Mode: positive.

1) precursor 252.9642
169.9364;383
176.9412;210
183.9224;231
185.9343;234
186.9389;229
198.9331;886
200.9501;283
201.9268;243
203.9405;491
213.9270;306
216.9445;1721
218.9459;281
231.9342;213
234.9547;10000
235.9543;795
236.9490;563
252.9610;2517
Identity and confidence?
Reads as inorganic or metal-containing ion. (p = 0.80). Retention time: 0.1 min.

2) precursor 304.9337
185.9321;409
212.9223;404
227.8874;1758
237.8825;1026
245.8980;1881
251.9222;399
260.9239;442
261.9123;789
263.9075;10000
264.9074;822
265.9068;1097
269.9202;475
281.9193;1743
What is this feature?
Reads as inorganic or metal-containing ion. (p = 0.80). Retention time: 0.1 min.

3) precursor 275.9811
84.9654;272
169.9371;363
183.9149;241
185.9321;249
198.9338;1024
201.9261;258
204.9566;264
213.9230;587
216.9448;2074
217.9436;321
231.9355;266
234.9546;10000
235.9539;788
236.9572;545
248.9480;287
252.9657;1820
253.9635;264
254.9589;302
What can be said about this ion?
Reads as inorganic or metal-containing ion. (p = 0.80). Retention time: 0.2 min.

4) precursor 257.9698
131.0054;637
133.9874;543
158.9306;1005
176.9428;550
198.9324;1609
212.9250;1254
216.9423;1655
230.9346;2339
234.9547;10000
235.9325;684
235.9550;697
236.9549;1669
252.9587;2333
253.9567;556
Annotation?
Reads as inorganic or metal-containing ion. (p = 0.80). Retention time: 0.2 min.

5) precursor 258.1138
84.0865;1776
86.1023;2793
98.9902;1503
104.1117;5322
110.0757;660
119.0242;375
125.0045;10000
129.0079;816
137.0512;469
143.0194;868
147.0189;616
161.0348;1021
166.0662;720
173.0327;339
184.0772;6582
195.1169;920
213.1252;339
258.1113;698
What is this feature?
Tentative composition C8H21NO6P+. A better scan would help confirm this. Some main peaks are unassigned, so the spectrum may be mixed. Retention time: 0.2 min.

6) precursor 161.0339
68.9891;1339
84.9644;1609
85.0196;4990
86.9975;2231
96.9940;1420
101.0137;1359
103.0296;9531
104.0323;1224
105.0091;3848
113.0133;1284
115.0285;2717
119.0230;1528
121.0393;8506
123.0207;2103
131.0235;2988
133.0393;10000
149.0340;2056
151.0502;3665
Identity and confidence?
Mass differences fit CO to 133.0393, CH2O to 131.0235, C2H2O to 119.0230, CH2O2 to 115.0285. Tentative formulas, best first: C8H5N2O2+ (score 0.77, explains 56%). The first would be C8H4N2O2 as [M+H]+. Assuming C8H5N2O2+: fragments: 133.0393 C7H5N2O+, 123.0207 C5H3N2O2+. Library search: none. Retention time: 0.3 min.

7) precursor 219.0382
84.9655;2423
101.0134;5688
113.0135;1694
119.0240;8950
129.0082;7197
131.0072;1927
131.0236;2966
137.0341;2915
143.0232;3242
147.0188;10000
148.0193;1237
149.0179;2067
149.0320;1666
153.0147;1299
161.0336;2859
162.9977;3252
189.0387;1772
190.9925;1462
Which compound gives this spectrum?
Formula: undetermined. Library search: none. Retention time: 0.3 min.

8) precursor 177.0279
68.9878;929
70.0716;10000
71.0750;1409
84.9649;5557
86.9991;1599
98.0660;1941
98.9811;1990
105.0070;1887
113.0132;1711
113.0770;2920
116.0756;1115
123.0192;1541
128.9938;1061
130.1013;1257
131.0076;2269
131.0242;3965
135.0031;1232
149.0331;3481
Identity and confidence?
Mass differences fit CO to 149.0331, C6H6 to 98.9811. Formula: undetermined. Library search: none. Retention time: 0.3 min.

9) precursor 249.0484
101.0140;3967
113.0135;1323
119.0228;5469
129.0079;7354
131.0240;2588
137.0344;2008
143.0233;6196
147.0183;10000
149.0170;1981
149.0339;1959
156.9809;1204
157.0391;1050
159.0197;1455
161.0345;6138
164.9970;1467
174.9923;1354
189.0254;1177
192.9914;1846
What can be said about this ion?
Likely calcium adduct ion: CaC11H14N2Cl+. (p = 0.58). Retention time: 0.4 min.

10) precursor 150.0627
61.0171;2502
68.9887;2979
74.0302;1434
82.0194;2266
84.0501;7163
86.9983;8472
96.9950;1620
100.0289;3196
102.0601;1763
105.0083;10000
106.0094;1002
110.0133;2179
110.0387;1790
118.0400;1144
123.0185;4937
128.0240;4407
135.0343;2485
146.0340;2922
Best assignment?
Mass differences fit CH4S to 102.0601. Formula: undetermined. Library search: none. Retention time: 0.4 min.

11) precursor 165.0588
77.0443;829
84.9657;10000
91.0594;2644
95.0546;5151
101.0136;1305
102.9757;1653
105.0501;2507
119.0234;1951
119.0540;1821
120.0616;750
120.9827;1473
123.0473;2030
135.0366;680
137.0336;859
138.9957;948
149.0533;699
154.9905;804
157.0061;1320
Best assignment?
Reads as inorganic or metal-containing ion. A better scan would help confirm this. (p = 0.69). Retention time: 0.4 min.

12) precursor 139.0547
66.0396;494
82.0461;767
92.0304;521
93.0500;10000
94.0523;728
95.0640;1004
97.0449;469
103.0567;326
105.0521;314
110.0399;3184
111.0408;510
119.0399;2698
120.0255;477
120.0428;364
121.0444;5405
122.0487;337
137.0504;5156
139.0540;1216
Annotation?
Mass differences fit H2O to 121.0444, CO2 to 95.0640, CH2O2 to 93.0500. Formula: undetermined. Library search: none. Retention time: 0.5 min.

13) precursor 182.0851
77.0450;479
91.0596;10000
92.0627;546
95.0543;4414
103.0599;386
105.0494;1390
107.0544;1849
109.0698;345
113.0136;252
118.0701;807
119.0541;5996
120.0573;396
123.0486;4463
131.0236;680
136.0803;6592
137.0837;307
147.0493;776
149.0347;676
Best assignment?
Mass differences fit CH2O2 to 136.0803. Tentative formulas, best first: C6H16NO3S+ (score 0.84, explains 59%). The first would be C6H15NO3S as [M+H]+. Assuming C6H16NO3S+: fragments: 147.0493 C6H11O2S+, 136.0803 C5H14NOS+, 123.0486 C4H11O2S+, 119.0541 C5H11OS+, 118.0701 C5H12NS+, 107.0544 C4H11OS+, 91.0596 C4H11S+. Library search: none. Retention time: 0.5 min.

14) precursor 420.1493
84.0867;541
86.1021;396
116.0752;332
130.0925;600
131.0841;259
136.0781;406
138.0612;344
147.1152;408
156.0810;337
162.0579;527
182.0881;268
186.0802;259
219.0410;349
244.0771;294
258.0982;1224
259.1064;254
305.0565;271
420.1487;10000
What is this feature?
Tentative composition C15H27NNaO11+. A better scan would help confirm this. Retention time: 0.6 min.

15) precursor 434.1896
84.0868;848
86.1024;658
127.0909;1809
147.1200;720 (C8H19S+)
169.1020;3801 (C13H13+)
201.0734;2258 (C13H13S+)
235.0635;762
240.1768;857
272.1422;606
289.1748;606
306.1329;805 (C12H24N3O2S2+)
319.1621;843
323.1602;1661 (C12H27N4O2S2+)
389.1714;592 (C16H29N4O3S2+ (CH3NO lost))
392.1806;1032 (C15H30N5O3S2+ (C2H2O lost))
416.1766;791
432.2560;663
434.1905;10000 (C17H32N5O4S2+ precursor)
Identity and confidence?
Likely formula C17H31N5O4S2 ([M+H]+, ion C17H32N5O4S2+). A better scan would help confirm this. (p = 0.75). Retention time: 0.6 min.

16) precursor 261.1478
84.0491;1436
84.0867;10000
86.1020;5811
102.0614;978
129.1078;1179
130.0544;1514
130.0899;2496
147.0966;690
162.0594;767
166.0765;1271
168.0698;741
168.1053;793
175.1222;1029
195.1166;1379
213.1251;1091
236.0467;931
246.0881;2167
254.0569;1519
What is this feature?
Tentative composition C11H21N2O5+. A better scan would help confirm this. Some main peaks are unassigned, so the spectrum may be mixed. Retention time: 0.6 min.

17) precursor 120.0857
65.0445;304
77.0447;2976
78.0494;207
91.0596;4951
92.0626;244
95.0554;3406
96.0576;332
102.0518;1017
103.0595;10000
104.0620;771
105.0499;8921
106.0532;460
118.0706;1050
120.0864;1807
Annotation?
Tentative composition C5H14NS+. The call may need more than this one scan. Retention time: 0.8 min.

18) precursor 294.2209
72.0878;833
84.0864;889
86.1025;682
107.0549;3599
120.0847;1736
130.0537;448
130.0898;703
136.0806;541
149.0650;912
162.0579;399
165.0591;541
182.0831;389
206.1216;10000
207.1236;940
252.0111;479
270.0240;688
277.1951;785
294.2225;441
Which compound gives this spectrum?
Tentative composition C16H28N3O2+. Some main peaks are unassigned, so the spectrum may be mixed. Retention time: 0.9 min.

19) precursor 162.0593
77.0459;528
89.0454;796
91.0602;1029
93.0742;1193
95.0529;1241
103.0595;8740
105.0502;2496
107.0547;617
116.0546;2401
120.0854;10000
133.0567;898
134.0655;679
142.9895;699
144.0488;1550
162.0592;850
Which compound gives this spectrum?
Tentative composition C6H12NO2S+. A better scan would help confirm this. Some main peaks are unassigned, so the spectrum may be mixed. Retention time: 0.9 min.

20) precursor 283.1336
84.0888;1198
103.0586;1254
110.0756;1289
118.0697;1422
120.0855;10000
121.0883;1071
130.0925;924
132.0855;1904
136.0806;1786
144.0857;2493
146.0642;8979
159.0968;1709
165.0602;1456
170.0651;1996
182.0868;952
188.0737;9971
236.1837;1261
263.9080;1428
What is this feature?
Tentative formulas, best first: C10H23N2O5S+ (score 0.11, explains 78%). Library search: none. Retention time: 0.9 min.

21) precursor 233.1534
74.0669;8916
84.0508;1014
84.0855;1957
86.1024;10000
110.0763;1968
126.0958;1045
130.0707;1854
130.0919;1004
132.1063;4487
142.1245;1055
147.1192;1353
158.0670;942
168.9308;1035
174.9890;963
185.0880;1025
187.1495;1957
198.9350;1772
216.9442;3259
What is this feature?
Mass differences fit CH2O2 to 187.1495. Fragments with one fitting formula: 142.1245 C8H16NO+. Formula: undetermined. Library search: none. Retention time: 1.0 min.

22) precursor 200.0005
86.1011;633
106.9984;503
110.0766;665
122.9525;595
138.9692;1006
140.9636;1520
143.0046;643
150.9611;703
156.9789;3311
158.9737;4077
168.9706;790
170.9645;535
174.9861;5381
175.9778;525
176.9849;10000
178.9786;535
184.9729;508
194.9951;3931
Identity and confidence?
Reads as inorganic or metal-containing ion. (p = 0.80). Retention time: 1.1 min.

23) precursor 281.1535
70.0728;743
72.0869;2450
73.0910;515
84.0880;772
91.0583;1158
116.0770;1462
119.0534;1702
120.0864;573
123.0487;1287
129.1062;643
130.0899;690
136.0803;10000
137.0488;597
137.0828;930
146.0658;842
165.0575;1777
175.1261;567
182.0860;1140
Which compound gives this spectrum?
Likely formula C14H20N2O4 ([M+H]+, ion C14H21N2O4+). Some main peaks are unassigned, so the spectrum may be mixed. Retention time: 1.3 min.

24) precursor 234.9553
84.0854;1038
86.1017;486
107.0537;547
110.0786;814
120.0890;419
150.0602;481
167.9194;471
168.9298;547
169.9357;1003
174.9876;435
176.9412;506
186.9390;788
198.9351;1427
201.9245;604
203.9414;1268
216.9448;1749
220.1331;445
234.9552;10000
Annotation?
Reads as inorganic or metal-containing ion. (p = 0.80). Retention time: 1.4 min.

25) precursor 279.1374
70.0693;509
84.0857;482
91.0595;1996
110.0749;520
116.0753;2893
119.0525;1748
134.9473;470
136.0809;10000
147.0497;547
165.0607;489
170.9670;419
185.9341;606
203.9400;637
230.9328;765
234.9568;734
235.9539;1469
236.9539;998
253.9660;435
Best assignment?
Tentative composition C14H19N2O4+. A better scan would help confirm this. Some main peaks are unassigned, so the spectrum may be mixed. Retention time: 1.5 min.

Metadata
Species: Mus musculus
Mass spectrometer: impact
Sample: health: Chagas disease (infected); method: LC-MS C18 positive ESI, maXis Impact; material: feces; latitude and longitude as deposited: 32.84 N, 117.26 W; infection phase: post; extract: 50% methanol; time: day 7 post-infection; treatment: Trypanosoma cruzi infection (CL+Luc)
MassIVE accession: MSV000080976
